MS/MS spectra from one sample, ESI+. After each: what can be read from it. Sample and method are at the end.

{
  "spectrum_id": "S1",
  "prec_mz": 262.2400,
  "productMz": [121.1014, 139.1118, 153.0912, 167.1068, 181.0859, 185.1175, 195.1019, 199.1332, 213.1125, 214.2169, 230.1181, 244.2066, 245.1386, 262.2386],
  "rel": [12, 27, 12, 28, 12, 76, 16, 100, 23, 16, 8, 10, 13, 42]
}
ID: Tentative composition C14H32NO3+. This scan alone may not settle the call. RT 7.4 min.

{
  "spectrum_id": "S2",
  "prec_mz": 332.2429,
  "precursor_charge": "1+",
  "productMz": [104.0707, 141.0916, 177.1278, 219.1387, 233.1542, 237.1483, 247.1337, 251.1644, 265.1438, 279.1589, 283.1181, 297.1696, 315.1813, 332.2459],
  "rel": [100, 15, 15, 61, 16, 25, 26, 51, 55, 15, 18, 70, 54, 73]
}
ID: Small ions: 141.0916 C8H13O2+, 104.0707 C4H10NO2+. RT 7.4 min.

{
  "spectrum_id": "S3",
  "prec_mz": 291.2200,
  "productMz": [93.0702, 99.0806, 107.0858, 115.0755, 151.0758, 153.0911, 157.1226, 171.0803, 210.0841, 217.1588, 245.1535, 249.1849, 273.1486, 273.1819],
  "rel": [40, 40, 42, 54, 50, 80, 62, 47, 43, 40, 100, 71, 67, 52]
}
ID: No confident match or formula. RT 7.4 min.

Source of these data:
Source given for the study: environmental samples
MS platform: Q Exactive
This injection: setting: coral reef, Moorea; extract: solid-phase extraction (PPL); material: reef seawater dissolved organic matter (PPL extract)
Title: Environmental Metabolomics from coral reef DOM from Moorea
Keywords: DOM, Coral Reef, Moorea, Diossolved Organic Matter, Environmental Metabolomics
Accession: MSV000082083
